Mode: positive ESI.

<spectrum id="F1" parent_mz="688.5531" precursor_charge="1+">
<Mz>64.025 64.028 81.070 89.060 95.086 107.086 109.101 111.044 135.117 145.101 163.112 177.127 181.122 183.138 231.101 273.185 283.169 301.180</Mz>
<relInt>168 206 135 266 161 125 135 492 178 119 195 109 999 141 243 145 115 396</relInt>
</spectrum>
Small ions: 163.112 C11H15O+, 145.101 C11H13+, 135.117 C10H15+, 111.044 C6H7O2+, 109.101 C8H13+, 107.086 C8H11+, 95.086 C7H11+, 89.060 C4H9O2+, 81.070 C6H9+. Retention 542 s.

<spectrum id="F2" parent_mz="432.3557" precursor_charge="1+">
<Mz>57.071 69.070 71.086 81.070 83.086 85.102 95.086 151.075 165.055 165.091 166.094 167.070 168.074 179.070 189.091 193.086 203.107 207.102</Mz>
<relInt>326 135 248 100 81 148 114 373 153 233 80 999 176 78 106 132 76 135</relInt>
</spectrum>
Small ions: 95.086 C7H11+, 85.102 C6H13+, 81.070 C6H9+, 71.086 C5H11+, 69.070 C5H9+. Retention 542 s.

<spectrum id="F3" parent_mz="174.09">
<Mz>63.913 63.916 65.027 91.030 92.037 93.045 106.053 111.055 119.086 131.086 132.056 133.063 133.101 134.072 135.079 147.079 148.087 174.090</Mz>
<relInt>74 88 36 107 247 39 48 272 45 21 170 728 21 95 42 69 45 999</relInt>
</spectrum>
Small ions: 132.056 C7H6N3+, 119.086 C9H11+. Retention 543 s.

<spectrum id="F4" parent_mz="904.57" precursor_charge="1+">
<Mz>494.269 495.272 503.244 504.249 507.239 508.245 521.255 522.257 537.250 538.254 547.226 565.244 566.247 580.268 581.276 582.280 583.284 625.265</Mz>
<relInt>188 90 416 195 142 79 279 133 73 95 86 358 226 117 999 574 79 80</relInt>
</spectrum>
Tentative composition C55H75N4O7+. What was isolated is the M+1 isotope of that ion. Retention 543 s.

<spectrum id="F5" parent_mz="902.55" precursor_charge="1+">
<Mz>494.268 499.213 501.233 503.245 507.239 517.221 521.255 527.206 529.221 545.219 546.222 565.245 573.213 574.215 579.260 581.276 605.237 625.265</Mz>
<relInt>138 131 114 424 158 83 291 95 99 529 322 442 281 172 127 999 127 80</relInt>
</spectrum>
Tentative composition C55H73N4O7+. What was isolated is the M+1 isotope of that ion. Retention 544 s.

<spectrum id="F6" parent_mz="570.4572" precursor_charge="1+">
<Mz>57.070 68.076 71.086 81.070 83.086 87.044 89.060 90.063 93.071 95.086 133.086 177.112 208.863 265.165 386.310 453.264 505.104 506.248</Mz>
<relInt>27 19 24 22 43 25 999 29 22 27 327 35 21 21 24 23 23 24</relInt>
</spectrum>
Small ions: 133.086 C6H13O3+, 89.060 C4H9O2+. Retention 544 s.

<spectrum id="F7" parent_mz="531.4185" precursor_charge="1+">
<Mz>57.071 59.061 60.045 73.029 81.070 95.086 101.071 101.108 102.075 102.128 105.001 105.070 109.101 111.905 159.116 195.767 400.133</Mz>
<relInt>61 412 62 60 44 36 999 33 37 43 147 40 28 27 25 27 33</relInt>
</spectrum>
Small ions: 101.071 C4H9N2O+, 73.029 C3H5O2+. Retention 546 s.

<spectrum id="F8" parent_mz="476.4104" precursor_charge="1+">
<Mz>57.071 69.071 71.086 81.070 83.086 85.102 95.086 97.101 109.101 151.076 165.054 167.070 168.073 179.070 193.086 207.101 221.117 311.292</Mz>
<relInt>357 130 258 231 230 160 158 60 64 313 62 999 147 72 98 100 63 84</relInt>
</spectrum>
Small ions: 151.076 C9H11O2+, 109.101 C8H13+, 97.101 C7H13+, 95.086 C7H11+, 85.102 C6H13+, 83.086 C6H11+, 81.070 C6H9+, 71.086 C5H11+. Retention 546 s.

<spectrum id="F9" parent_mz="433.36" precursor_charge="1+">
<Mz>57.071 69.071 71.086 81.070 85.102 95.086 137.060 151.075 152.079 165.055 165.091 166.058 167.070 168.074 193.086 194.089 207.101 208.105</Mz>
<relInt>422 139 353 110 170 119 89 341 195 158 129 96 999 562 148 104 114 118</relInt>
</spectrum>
Small ions: 165.091 C10H13O2+, 137.060 C8H9O2+, 95.086 C7H11+, 85.102 C6H13+, 81.070 C6H9+, 71.086 C5H11+. Retention 547 s.

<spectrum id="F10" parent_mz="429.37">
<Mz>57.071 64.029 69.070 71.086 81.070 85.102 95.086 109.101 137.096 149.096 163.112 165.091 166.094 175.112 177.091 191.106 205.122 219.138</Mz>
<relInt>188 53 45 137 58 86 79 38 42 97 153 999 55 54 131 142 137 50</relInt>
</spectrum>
Small ions: 163.112 C11H15O+, 149.096 C10H13O+, 95.086 C7H11+, 85.102 C6H13+, 81.070 C6H9+, 71.086 C5H11+. Retention 548 s.

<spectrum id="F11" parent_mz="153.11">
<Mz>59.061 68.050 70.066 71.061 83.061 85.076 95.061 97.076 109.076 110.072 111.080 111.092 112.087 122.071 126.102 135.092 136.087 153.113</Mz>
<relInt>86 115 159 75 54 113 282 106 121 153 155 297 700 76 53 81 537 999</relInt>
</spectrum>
Small ions: 85.076 C4H9N2+, 71.061 C3H7N2+, 70.066 C4H8N+, 59.061 C2H7N2+. Retention 549 s.

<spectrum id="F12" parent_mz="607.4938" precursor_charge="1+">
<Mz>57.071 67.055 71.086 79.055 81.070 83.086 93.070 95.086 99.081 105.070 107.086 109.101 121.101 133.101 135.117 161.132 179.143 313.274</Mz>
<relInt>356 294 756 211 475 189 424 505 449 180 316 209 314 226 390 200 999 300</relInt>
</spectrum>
Small ions: 161.132 C12H17+, 135.117 C10H15+, 133.101 C10H13+, 121.101 C9H13+, 109.101 C8H13+, 107.086 C8H11+, 105.070 C8H9+, 99.081 C6H11O+, 95.086 C7H11+, 93.070 C7H9+, 83.086 C6H11+, 81.070 C6H9+, 79.055 C6H7+, 71.086 C5H11+, 67.055 C5H7+. Retention 550 s.

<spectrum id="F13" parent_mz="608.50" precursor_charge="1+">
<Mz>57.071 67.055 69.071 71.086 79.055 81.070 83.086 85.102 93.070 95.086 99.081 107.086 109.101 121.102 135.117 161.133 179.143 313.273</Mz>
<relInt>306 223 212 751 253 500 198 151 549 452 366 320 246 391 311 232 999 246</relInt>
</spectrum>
Small ions: 161.133 C12H17+, 135.117 C10H15+, 121.102 C9H13+, 109.101 C8H13+, 107.086 C8H11+, 99.081 C6H11O+, 95.086 C7H11+, 93.070 C7H9+, 85.102 C6H13+, 83.086 C6H11+, 81.070 C6H9+, 79.055 C6H7+, 71.086 C5H11+, 69.071 C5H9+, 67.055 C5H7+. Retention 551 s.

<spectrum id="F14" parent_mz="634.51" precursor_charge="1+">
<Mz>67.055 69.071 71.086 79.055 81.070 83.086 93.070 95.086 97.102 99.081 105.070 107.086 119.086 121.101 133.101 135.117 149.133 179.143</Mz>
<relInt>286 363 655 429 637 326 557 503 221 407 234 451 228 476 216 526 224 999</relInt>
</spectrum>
Tentative composition C39H69O6+. Retention 551 s.

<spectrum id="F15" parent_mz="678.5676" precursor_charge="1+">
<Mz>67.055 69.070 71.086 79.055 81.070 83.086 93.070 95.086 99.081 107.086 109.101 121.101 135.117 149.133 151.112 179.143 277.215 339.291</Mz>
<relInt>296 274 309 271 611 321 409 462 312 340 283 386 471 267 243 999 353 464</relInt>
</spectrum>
Small ions: 151.112 C10H15O+, 149.133 C11H17+, 135.117 C10H15+, 121.101 C9H13+, 109.101 C8H13+, 107.086 C8H11+, 99.081 C6H11O+, 95.086 C7H11+, 93.070 C7H9+, 83.086 C6H11+, 81.070 C6H9+, 79.055 C6H7+, 71.086 C5H11+, 69.070 C5H9+, 67.055 C5H7+. Retention 553 s.

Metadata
Sample origin: Euphorbiaceae
MS platform: Q-Exactive Plus
Study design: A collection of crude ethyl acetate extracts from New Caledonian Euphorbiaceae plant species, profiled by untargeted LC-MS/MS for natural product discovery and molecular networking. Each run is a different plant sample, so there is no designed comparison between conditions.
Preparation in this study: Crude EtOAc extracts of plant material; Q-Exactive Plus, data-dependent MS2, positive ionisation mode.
Extract: ethyl acetate
Setting: New Caledonia
Material: plant crude extract
Method: Q-Exactive Plus, ddMS2, positive mode
Project: New Caledonian Euphorbiaceae part1
